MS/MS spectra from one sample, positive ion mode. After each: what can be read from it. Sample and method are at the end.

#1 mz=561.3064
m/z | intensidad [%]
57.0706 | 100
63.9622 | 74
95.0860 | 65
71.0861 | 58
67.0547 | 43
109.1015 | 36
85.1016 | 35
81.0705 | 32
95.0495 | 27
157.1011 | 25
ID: Low-mass fragments fit 157.1011 C12H13+, 109.1015 C8H13+, 95.0860 C7H11+, 95.0495 C6H7O+, 85.1016 C6H13+, 81.0705 C6H9+, 71.0861 C5H11+, 67.0547 C5H7+, 57.0706 C4H9+. It comes off at 6.6 min.

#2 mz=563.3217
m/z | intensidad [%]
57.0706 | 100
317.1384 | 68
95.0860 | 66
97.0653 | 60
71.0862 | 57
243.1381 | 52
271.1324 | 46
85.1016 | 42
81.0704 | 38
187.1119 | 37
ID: Low-mass fragments fit 97.0653 C6H9O+, 95.0860 C7H11+, 85.1016 C6H13+, 81.0704 C6H9+, 71.0862 C5H11+, 57.0706 C4H9+. It comes off at 6.6 min.

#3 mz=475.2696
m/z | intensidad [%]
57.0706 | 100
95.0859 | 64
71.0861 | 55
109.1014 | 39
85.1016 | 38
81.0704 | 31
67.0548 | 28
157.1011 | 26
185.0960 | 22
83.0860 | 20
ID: Low-mass fragments fit 157.1011 C12H13+, 109.1014 C8H13+, 95.0859 C7H11+, 85.1016 C6H13+, 83.0860 C6H11+, 81.0704 C6H9+, 71.0861 C5H11+, 67.0548 C5H7+, 57.0706 C4H9+. It comes off at 6.7 min.

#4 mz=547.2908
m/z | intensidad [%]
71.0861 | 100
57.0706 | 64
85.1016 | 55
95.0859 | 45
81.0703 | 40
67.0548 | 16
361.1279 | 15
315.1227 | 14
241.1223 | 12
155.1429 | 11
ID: Low-mass fragments fit 95.0859 C7H11+, 85.1016 C6H13+, 81.0703 C6H9+, 71.0861 C5H11+, 67.0548 C5H7+, 57.0706 C4H9+. It comes off at 6.7 min.

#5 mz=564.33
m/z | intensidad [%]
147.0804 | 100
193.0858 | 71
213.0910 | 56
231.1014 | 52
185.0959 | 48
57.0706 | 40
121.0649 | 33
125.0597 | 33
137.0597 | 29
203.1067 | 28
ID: Low-mass fragments fit 125.0597 C7H9O2+, 121.0649 C8H9O+, 57.0706 C4H9+. It comes off at 6.7 min.

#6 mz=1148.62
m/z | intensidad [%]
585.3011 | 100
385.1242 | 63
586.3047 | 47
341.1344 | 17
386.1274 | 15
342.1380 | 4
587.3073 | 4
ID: Tentative composition C62H92NaO18+. The selected precursor is its M+1 isotope peak. It comes off at 6.7 min.

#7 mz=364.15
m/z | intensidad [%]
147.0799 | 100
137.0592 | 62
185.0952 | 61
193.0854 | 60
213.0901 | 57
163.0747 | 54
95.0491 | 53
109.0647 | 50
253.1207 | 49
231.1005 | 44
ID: Low-mass fragments fit 109.0647 C7H9O+, 95.0491 C6H7O+. It comes off at 6.7 min.

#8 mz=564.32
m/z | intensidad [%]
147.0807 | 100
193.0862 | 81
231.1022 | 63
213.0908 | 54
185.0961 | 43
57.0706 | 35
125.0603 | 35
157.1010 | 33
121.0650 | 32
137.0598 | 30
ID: Low-mass fragments fit 157.1010 C12H13+, 125.0603 C7H9O2+, 121.0650 C8H9O+, 57.0706 C4H9+. It comes off at 6.7 min.

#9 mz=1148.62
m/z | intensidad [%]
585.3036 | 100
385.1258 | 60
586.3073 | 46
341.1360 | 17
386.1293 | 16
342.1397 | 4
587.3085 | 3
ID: Tentative composition C62H92NaO18+. The selected precursor is its M+1 isotope peak. It comes off at 6.8 min.

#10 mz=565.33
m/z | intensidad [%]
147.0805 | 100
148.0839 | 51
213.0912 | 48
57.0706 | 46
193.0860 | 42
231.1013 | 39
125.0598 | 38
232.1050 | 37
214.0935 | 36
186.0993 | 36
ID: Low-mass fragments fit 125.0598 C7H9O2+, 57.0706 C4H9+. It comes off at 6.8 min.

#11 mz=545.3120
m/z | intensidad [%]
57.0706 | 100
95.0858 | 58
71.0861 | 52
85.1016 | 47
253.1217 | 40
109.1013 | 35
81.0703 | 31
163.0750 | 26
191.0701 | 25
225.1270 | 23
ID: Low-mass fragments fit 109.1013 C8H13+, 95.0858 C7H11+, 85.1016 C6H13+, 81.0703 C6H9+, 71.0861 C5H11+, 57.0706 C4H9+. It comes off at 6.8 min.

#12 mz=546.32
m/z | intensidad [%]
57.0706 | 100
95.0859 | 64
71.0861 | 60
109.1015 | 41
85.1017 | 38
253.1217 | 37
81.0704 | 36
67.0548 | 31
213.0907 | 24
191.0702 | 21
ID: Low-mass fragments fit 109.1015 C8H13+, 95.0859 C7H11+, 85.1017 C6H13+, 81.0704 C6H9+, 71.0861 C5H11+, 67.0548 C5H7+, 57.0706 C4H9+. It comes off at 6.8 min.

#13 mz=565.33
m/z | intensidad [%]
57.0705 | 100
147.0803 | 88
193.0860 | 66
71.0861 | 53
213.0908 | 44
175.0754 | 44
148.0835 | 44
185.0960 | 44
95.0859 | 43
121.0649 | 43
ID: Low-mass fragments fit 121.0649 C8H9O+, 95.0859 C7H11+, 71.0861 C5H11+, 57.0705 C4H9+. It comes off at 6.8 min.

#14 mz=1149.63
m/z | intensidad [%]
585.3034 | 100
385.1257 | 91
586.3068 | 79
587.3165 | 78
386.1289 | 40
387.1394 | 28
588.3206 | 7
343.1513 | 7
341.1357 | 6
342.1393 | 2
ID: Tentative composition C62H92NaO18+. The selected precursor is its M+2 isotope peak. It comes off at 6.9 min.

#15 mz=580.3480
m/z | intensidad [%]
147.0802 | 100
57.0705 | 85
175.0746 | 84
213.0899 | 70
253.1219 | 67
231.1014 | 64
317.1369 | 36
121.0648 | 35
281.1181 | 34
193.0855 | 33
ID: Low-mass fragments fit 121.0648 C8H9O+, 57.0705 C4H9+. It comes off at 6.9 min.

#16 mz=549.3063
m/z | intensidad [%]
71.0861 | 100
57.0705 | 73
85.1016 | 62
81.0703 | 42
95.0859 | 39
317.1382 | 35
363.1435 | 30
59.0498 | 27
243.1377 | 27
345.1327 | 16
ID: Low-mass fragments fit 95.0859 C7H11+, 85.1016 C6H13+, 81.0703 C6H9+, 71.0861 C5H11+, 59.0498 C3H7O+, 57.0705 C4H9+. It comes off at 6.9 min.

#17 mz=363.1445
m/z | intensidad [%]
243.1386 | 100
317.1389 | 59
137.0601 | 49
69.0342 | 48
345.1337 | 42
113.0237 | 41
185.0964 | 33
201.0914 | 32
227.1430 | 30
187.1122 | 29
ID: Low-mass fragments fit 137.0601 C8H9O2+, 113.0237 C5H5O3+, 69.0342 C4H5O+. It comes off at 6.9 min.

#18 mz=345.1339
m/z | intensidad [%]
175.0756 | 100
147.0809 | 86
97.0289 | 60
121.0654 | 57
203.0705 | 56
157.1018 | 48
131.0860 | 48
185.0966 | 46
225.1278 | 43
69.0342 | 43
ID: Low-mass fragments fit 157.1018 C12H13+, 131.0860 C10H11+, 121.0654 C8H9O+, 97.0289 C5H5O2+, 69.0342 C4H5O+. It comes off at 6.9 min.

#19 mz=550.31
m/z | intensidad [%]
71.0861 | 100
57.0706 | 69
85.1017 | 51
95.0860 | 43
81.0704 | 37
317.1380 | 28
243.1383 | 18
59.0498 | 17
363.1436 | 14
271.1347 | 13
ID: C30H45O9+; most likely C30H44O9 as [M+H]+. No structure assigned. The selected precursor is its M+1 isotope peak. It comes off at 6.9 min.

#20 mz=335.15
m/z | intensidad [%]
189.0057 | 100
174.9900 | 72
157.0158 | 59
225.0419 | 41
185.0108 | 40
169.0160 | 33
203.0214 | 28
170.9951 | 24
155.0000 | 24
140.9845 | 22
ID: Reads as nickel adduct ion (NiC16H27N3O+). It comes off at 6.9 min.

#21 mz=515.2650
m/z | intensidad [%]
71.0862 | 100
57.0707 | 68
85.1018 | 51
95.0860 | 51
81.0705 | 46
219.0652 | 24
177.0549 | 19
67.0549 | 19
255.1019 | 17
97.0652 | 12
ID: Low-mass fragments fit 97.0652 C6H9O+, 95.0860 C7H11+, 85.1018 C6H13+, 81.0705 C6H9+, 71.0862 C5H11+, 67.0549 C5H7+, 57.0707 C4H9+. It comes off at 6.9 min.

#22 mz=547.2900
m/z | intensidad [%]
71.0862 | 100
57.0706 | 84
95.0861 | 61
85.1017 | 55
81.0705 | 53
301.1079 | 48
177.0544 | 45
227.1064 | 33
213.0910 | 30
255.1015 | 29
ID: Low-mass fragments fit 95.0861 C7H11+, 85.1017 C6H13+, 81.0705 C6H9+, 71.0862 C5H11+, 57.0706 C4H9+. It comes off at 6.9 min.

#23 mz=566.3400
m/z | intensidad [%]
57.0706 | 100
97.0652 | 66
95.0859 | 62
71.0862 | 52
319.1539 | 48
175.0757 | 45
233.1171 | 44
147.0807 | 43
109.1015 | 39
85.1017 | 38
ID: Tentative composition C31H49O9+. The selected precursor is its M+1 isotope peak. It comes off at 7.0 min.

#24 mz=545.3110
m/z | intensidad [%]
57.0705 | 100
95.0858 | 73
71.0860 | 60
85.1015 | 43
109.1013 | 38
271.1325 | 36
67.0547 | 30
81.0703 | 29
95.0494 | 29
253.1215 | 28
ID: Low-mass fragments fit 109.1013 C8H13+, 95.0858 C7H11+, 95.0494 C6H7O+, 85.1015 C6H13+, 81.0703 C6H9+, 71.0860 C5H11+, 67.0547 C5H7+, 57.0705 C4H9+. It comes off at 7.0 min.

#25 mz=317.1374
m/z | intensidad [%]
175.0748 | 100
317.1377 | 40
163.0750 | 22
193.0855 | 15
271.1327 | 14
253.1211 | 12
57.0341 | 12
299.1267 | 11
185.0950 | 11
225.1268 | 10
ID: Low-mass fragments fit 57.0341 C3H5O+. It comes off at 7.0 min.

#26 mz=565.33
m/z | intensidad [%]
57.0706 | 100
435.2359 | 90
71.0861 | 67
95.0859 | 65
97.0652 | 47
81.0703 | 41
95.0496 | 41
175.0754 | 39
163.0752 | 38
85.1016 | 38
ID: Low-mass fragments fit 97.0652 C6H9O+, 95.0859 C7H11+, 95.0496 C6H7O+, 85.1016 C6H13+, 81.0703 C6H9+, 71.0861 C5H11+, 57.0706 C4H9+. It comes off at 7.0 min.

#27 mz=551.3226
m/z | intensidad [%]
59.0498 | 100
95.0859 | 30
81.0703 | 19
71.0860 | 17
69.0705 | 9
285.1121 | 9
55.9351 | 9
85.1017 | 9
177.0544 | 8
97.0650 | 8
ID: Low-mass fragments fit 97.0650 C6H9O+, 95.0859 C7H11+, 85.1017 C6H13+, 81.0703 C6H9+, 71.0860 C5H11+, 69.0705 C5H9+, 59.0498 C3H7O+. It comes off at 7.0 min.

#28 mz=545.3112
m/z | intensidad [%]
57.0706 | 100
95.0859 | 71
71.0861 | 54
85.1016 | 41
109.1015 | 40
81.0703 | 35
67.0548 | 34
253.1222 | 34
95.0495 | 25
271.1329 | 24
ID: Low-mass fragments fit 109.1015 C8H13+, 95.0859 C7H11+, 95.0495 C6H7O+, 85.1016 C6H13+, 81.0703 C6H9+, 71.0861 C5H11+, 67.0548 C5H7+, 57.0706 C4H9+. It comes off at 7.1 min.

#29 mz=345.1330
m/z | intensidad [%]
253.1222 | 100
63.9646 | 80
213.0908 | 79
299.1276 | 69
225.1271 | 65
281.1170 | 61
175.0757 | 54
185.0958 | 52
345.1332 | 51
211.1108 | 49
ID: Unknown. It comes off at 7.1 min.

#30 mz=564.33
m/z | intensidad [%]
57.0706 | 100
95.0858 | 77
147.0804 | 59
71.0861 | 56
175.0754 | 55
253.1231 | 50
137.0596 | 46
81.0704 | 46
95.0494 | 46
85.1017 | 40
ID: Low-mass fragments fit 95.0858 C7H11+, 95.0494 C6H7O+, 85.1017 C6H13+, 81.0704 C6H9+, 71.0861 C5H11+, 57.0706 C4H9+. It comes off at 7.1 min.

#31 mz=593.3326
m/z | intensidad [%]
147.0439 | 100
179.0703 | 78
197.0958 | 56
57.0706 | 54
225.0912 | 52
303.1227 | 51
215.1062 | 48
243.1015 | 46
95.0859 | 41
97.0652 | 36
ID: Low-mass fragments fit 97.0652 C6H9O+, 95.0859 C7H11+, 57.0706 C4H9+. It comes off at 7.1 min.

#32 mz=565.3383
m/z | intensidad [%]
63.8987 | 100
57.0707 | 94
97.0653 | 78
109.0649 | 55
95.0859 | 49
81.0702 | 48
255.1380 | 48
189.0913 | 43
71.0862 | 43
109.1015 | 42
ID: Low-mass fragments fit 109.1015 C8H13+, 109.0649 C7H9O+, 97.0653 C6H9O+, 95.0859 C7H11+, 81.0702 C6H9+, 71.0862 C5H11+, 57.0707 C4H9+. It comes off at 7.2 min.

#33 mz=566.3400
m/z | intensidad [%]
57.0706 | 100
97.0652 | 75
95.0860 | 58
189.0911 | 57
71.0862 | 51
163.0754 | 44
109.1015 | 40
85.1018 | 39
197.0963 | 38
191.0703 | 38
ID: Low-mass fragments fit 109.1015 C8H13+, 97.0652 C6H9O+, 95.0860 C7H11+, 85.1018 C6H13+, 71.0862 C5H11+, 57.0706 C4H9+. It comes off at 7.2 min.

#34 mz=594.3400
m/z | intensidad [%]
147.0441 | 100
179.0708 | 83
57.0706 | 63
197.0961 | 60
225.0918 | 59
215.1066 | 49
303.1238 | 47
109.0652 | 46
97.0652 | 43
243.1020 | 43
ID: Low-mass fragments fit 109.0652 C7H9O+, 97.0652 C6H9O+, 57.0706 C4H9+. It comes off at 7.2 min.

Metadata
Source: Euphorbiaceae
Acquired on: Q-Exactive Plus
Preparation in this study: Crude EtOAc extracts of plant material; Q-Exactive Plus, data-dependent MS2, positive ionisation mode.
Setting: New Caledonia
Method: Q-Exactive Plus, ddMS2, positive mode
Material: plant crude extract
Extract: ethyl acetate
Project: New Caledonian Euphorbiaceae part1
Tags: euphorbiaceae, new-caledonia
